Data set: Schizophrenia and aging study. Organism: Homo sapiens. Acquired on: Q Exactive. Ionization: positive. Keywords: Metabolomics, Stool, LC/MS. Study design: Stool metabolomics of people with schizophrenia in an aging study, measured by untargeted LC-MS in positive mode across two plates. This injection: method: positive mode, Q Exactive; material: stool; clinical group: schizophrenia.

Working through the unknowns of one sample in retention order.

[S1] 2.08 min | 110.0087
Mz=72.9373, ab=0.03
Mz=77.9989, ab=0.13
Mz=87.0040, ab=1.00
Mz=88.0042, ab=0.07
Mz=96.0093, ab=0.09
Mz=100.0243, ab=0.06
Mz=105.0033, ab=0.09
Reads as magnesium adduct ion (MgC3H4NO2+). Estimated probability 0.94.

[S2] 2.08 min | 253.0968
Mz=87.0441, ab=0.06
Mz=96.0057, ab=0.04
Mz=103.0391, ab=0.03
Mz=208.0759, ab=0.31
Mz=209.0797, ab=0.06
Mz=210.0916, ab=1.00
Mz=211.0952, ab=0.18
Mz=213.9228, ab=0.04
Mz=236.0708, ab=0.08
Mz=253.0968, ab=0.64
[M+H]+ of C15H12N2O2; a weak lead is Oxcarbazepine, NC(=O)N1c2ccccc2CC(=O)c2ccccc21 or something close to it. Estimated probability 0.69.
Assigned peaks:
253.0968: precursor
236.0708: C15H10NO2+ loss of NH3
210.0916: C14H12NO+ loss of HNCO
208.0759: C14H10NO+ loss of CH3NO
87.0441: C4H7O2+
Chance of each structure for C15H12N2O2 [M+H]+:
Oxcarbazepine, NC(=O)N1c2ccccc2CC(=O)c2ccccc21, p=0.41
NC(=O)N1C2=CC3OC3C=C2C=Cc2ccccc21, p=0.10
Carbamazepine-10,11-epoxide, NC(=O)N1c2ccccc2C2OC2c2ccccc21, p=0.04
2-Hydroxycarbamazepine, NC(=O)N1c2ccccc2C=Cc2cc(O)ccc21, p=0.03
not listed, p=0.42

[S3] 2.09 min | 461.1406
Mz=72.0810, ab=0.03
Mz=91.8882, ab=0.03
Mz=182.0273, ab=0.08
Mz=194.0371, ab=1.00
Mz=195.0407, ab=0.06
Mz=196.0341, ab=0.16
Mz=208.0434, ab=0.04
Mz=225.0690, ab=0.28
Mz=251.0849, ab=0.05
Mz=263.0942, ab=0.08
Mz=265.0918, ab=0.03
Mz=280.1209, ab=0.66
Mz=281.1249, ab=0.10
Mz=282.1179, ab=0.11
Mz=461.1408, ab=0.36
C22H26ClN4O3S+; most likely C22H25ClN4O3S as [M+H]+. No structure assigned. Estimated probability 0.78.
Assigned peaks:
461.1408: precursor
280.1209: C14H19ClN3O+
263.0942: C14H16ClN2O+
196.0341: C13H8S+•
194.0371: C10H9ClNO+
182.0273: C8H8NO2S+

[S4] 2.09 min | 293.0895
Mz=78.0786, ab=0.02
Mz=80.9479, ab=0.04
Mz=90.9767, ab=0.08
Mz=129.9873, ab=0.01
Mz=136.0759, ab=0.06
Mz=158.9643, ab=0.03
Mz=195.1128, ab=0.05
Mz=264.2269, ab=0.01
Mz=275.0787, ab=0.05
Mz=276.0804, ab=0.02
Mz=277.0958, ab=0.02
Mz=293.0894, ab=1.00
Ion formula C15H14N2NaO3+; adduct and structure open. This ion alone may not settle the call.

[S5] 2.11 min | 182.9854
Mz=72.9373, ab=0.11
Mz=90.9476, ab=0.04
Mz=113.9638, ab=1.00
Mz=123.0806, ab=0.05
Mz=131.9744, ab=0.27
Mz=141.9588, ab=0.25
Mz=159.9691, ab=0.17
Likely inorganic or metal-containing ion. Estimated probability 0.80.

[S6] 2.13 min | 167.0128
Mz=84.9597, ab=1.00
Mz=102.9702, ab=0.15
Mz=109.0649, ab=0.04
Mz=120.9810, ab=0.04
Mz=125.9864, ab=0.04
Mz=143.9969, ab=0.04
Likely inorganic or metal-containing ion. Estimated probability 0.80.

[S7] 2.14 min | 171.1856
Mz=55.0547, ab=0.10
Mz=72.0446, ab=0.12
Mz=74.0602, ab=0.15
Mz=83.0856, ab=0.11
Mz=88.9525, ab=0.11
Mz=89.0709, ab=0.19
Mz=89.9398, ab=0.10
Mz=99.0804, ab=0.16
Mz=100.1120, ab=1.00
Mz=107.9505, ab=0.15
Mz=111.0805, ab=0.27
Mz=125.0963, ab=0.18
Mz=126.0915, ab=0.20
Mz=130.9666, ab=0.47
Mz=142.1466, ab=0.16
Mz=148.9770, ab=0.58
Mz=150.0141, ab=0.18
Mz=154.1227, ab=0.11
Tentative composition C10H23N2+. This scan alone may not settle the call. Much of the strong signal is not assigned to this ion.

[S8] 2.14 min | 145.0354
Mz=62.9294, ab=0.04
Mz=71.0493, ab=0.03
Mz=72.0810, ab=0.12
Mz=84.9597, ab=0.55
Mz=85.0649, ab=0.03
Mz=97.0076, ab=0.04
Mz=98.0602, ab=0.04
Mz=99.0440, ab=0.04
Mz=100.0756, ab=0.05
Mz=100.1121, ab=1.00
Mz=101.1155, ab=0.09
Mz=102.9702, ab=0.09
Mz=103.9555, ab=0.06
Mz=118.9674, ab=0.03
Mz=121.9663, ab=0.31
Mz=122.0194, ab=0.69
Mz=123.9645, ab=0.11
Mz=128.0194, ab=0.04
Unknown.

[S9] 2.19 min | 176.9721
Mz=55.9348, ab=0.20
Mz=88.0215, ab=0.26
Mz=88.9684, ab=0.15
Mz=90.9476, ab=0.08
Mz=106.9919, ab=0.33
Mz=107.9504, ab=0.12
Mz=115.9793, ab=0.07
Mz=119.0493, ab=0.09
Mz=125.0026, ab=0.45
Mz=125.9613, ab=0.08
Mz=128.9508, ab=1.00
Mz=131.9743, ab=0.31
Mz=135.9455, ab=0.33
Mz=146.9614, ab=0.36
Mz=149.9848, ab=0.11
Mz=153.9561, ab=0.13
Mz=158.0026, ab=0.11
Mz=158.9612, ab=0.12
Likely inorganic or metal-containing ion. Estimated probability 0.80.

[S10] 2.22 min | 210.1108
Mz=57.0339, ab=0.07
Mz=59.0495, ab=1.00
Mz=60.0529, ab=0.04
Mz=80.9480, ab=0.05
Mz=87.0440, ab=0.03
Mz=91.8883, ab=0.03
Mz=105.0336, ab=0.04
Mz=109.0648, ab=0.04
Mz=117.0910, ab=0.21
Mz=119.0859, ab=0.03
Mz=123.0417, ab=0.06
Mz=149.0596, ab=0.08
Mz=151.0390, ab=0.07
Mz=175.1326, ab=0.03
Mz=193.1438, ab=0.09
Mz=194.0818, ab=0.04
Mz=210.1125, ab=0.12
Tentative composition C11H16NO3+. Estimated probability 0.88.
Assigned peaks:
210.1125: precursor
151.0390: C8H7O3+ loss of C3H9N
149.0596: C9H9O2+ loss of C2H7NO
117.0910: C6H13O2+ loss of C5H3NO
105.0336: C7H5O+
59.0495: C3H7O+
57.0339: C3H5O+

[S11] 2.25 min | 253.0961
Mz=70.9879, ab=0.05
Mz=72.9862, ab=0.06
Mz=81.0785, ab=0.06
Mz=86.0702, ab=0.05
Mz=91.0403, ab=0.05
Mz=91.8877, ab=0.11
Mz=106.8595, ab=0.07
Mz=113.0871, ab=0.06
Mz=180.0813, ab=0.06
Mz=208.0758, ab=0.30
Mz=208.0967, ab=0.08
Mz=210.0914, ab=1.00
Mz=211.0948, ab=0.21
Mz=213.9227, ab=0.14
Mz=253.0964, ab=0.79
Neutral losses: HNCO to 210.0914, CH3NO to 208.0758.

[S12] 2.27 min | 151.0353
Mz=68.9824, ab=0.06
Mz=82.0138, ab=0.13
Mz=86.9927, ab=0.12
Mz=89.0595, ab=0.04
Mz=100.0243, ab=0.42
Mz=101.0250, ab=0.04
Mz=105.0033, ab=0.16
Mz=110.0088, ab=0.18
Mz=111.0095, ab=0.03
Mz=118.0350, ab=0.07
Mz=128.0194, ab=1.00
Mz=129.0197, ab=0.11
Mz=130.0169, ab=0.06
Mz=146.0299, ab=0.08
Reads as magnesium adduct ion (MgC5H7N2O2+). Estimated probability 0.79.

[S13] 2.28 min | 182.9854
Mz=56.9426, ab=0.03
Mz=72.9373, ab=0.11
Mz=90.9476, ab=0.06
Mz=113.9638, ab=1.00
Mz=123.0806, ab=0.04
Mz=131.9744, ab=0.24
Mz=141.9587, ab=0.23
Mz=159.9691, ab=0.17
Likely inorganic or metal-containing ion. Estimated probability 0.80.

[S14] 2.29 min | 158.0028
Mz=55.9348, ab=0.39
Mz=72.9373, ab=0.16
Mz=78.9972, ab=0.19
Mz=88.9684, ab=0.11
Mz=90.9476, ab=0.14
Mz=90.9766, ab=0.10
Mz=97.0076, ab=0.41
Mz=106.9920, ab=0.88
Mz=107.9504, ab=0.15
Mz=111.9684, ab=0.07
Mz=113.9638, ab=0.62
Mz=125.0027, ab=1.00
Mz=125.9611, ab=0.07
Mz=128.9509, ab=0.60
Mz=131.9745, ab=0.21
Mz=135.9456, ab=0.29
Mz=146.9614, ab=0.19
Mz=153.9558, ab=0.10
Reads as iron adduct ion (FeC5H10O2+). This scan alone may not settle the call. Estimated probability 0.95.

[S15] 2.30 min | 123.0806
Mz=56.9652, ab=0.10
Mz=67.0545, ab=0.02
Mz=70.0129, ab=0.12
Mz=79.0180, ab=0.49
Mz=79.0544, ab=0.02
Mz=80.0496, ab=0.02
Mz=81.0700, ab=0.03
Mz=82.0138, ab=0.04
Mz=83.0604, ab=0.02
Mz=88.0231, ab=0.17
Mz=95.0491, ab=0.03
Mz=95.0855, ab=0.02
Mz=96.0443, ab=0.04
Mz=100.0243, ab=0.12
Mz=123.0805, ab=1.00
C8H11O+; most likely C8H10O as [M+H]+. No structure assigned.
